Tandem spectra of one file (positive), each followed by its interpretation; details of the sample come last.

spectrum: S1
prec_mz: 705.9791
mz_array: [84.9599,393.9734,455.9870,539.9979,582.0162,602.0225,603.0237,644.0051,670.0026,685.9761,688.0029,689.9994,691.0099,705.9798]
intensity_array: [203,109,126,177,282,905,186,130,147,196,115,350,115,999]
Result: Precursor loses HF to 685.9761, HCl to 670.0026. Elutes at 0.4 min.

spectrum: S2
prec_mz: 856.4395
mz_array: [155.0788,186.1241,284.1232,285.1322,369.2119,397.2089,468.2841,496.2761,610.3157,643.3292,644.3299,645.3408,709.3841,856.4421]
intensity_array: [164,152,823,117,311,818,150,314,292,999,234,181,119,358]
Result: Likely formula C37H61N9O14 ([M+H]+, ion C37H62N9O14+). Class: Carboxylic acids and derivatives. Elutes at 1.9 min.
Possible structures for C37H61N9O14 [M+H]+ (probability): CCC(C)C(NC(=O)C(CCC(=O)O)NC(=O)CNC(=O)C1CCCN1C(=O)C(NC(=O)C(N)CC(N)=O)C(C)C)C(=O)NC(C(=O)NC(CCC(=O)O)C(=O)O)C(C)C (in silico), p=7%; CC(C)CC(NC(=O)C(CCC(=O)O)NC(=O)CNC(=O)C1CCCN1C(=O)C(NC(=O)C(N)CC(N)=O)C(C)C)C(=O)NC(C(=O)NC(CCC(=O)O)C(=O)O)C(C)C (in silico), p=4%; not listed, p=89%
Peak assignments: 186.1241: C8H16N3O2+; 709.3841: C31H57N4O14+; 856.4421: precursor

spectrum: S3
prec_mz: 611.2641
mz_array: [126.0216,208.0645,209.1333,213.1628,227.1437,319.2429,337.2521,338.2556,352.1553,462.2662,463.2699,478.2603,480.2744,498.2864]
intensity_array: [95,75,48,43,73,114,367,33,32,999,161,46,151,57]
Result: Likely formula C26H43NO10S2 ([M+NH4]+, ion C26H47N2O10S2+). This scan alone may not settle the call. Elutes at 2.1 min.
Peak assignments: 126.0216: C2H8NO3S+; 208.0645: C7H14NO4S+; 213.1628: C16H21+; 227.1437: C16H19O+

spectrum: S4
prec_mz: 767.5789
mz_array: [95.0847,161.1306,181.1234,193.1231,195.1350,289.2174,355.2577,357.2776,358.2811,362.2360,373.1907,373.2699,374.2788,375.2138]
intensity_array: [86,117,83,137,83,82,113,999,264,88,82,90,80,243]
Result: [M+H]+ of C48H78O7; a weak lead is CC(CCC(=O)OC1CCC2(C)C(CCC3C2CC(O)C2(C)C(C(C)CCC(=O)O)CCC32)C1)C1CCC2C3CCC4CC(O)CCC4(C)C3CC(O)C12C or something close to it. Class: Steroids and steroid derivatives. This scan alone may not settle the call. Elutes at 3.1 min.
Possible structures for C48H78O7 [M+H]+ (probability): CC(CCC(=O)OC1CCC2(C)C(C1)CC(O)C1C2CCC2(C)C(C(C)CCC(=O)O)CCC12)C1CCC2C3C(O)CC4CC(O)CCC4(C)C3CCC12C, p=10%; CC(CCC(=O)OC1CCC2(C)C(CCC3C2CC(O)C2(C)C(C(C)CCC(=O)O)CCC32)C1)C1CCC2C3CCC4CC(O)CCC4(C)C3CC(O)C12C, p=7%; CC(CCC(=O)O)C1CCC2C3C(O)CC4CC(OC(=O)CCC(C)C5CCC6C7CCC8CC(O)CCC8(C)C7CC(O)C56C)CCC4(C)C3CCC12C, p=3%; CC(CCC(=O)OC1CCC2(C)C(C1)CC(O)C1C2CCC2(C)C(C(C)CCC(=O)O)CCC12)C1CCC2C3CC(O)C4CC(O)CCC4(C)C3CCC12C, p=3%; CC(CCC(=O)OC1CC2CC(O)CCC2(C)C2CCC3(C)C(C(C)CCC(=O)O)CCC3C12)C1CCC2C3C(O)CC4CC(O)CCC4(C)C3CCC12C, p=3%; not listed, p=74%
Peak assignments: 95.0847: C7H11+; 181.1234: C11H17O2+; 193.1231: C12H17O2+; 289.2174: C19H29O2+; 357.2776: C24H37O2+; 375.2138: C29H27+

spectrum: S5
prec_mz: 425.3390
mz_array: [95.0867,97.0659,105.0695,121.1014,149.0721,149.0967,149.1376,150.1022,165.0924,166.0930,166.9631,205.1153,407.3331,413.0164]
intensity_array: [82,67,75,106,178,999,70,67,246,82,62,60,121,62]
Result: Tentative composition C29H45O2+. This scan alone may not settle the call. Elutes at 4.4 min.
Peak assignments: 95.0867: C7H11+; 97.0659: C6H9O+; 105.0695: C8H9+; 121.1014: C9H13+; 149.0967: C10H13O+; 165.0924: C10H13O2+; 407.3331: C29H43O+ loss of H2O

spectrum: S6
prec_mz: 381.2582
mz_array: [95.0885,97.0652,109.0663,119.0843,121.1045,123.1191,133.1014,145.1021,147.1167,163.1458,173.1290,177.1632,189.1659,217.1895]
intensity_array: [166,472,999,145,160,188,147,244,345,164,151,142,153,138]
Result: By mass alone: 147.1167 C11H15+, 145.1021 C11H13+, 133.1014 C10H13+, 109.0663 C7H9O+. Elutes at 4.9 min.

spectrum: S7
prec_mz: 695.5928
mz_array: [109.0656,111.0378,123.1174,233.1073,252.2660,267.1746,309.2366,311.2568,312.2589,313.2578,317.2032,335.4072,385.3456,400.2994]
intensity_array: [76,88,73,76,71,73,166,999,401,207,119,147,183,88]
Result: By mass alone: 123.1174 C9H15+, 109.0656 C7H9O+. Elutes at 5.0 min.

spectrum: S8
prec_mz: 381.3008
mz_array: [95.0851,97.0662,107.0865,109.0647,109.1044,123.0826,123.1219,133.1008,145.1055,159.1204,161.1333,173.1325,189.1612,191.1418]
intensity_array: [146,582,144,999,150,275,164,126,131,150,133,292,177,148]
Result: Tentative composition C23H41O4+. Elutes at 5.2 min.
Possible structures for C23H40O4 [M+H]+ (probability): Persin, CCCCCC=CCC=CCCCCCCCC(=O)CC(O)COC(C)=O, p=10%; not listed, p=90%
Peak assignments: 95.0851: C7H11+; 97.0662: C6H9O+; 107.0865: C8H11+; 109.0647: C7H9O+; 133.1008: C10H13+; 161.1333: C12H17+; 173.1325: C13H17+

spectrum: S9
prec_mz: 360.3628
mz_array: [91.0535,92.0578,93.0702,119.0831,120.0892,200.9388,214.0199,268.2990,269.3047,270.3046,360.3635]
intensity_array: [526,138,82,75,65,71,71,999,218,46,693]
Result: Ranked ion formulas (unconfirmed): C25H46N+ (score 0.78, explains 49%). Assuming C25H46N+: fragment formulas: 268.2990 C18H38N+, 93.0702 C7H9+, 91.0535 C7H7+. Elutes at 6.0 min.

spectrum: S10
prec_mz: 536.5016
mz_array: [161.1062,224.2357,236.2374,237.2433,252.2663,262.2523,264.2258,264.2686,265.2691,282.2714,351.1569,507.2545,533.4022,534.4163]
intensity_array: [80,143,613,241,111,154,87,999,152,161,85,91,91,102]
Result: Likely formula C34H65NO3 ([M+H]+, ion C34H66NO3+). This scan alone may not settle the call. Elutes at 6.3 min.
Peak assignments: 236.2374: C16H30N+; 262.2523: C18H32N+; 264.2686: C18H34N+

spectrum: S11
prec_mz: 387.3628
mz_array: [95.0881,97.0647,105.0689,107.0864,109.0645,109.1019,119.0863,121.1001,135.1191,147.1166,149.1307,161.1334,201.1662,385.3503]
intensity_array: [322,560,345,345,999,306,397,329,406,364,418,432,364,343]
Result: Likely Cholesterol, CC(C)CCCC(C)C1CCC2C3CC=C4CC(O)CCC4(C)C3CCC12C or a close isomer (C27H46O, [M+H]+). Class: Steroids and steroid derivatives. Elutes at 6.7 min.
Possible structures for C27H46O [M+H]+ (probability): Cholesterol, CC(C)CCCC(C)C1CCC2C3CC=C4CC(O)CCC4(C)C3CCC12C, p=13%; CC(C)CCCC(C)CC1CCC2C1CCC1C2CC=C2CC(O)CCC21C, p=6%; CC(C)CCCC(C)C1CC2C3CC=C4CC(O)CCC4(C)C3CCC2(C)C1, p=5%; CC(CCC(C)(C)C)C1CCC2C3CC=C4CC(O)CCC4(C)C3CCC12C, p=4%; CCCCCCC(C)C1CCC2C3CC=C4CC(O)CCC4(C)C3CCC12C, p=4%; not listed, p=68%
Peak assignments: 97.0647: C6H9O+; 107.0864: C8H11+; 109.0645: C7H9O+; 109.1019: C8H13+; 119.0863: C9H11+; 147.1166: C11H15+; 161.1334: C12H17+

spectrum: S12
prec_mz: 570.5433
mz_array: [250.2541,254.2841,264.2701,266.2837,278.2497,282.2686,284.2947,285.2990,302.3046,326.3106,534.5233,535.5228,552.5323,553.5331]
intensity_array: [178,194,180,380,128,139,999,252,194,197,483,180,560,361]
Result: Likely the lipid Cer 35:0;O3 (C35H71NO4, [M+H]+). Elutes at 6.8 min.
Peak assignments: 250.2541: C17H32N+; 254.2841: C17H36N+; 264.2701: C18H34N+; 266.2837: C18H36N+; 278.2497: C18H32NO+; 284.2947: C18H38NO+; 302.3046: C18H40NO2+; 534.5233: C35H68NO2+ loss of 2 H2O; 552.5323: C35H70NO3+ loss of H2O

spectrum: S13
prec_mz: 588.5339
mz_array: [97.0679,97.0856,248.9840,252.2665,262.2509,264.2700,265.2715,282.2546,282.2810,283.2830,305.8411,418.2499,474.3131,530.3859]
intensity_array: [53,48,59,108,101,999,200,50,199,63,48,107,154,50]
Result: Likely the lipid Cer 38:4;O2 (C38H69NO3, [M+H]+). Elutes at 7.3 min.
Peak assignments: 264.2700: C18H34N+; 282.2810: C18H36NO+

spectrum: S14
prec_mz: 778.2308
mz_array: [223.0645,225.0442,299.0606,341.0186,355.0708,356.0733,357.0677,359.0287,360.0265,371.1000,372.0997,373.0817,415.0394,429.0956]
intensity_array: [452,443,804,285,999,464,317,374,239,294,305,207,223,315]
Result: Likely siloxane background ion. Elutes at 7.5 min.

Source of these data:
Species: Mus musculus
Mass spectrometer: impact
Material: feces
Genotype: ApoE knockout
Dataset: ApoE-Knockout Mice Hypoxia Antibiotics
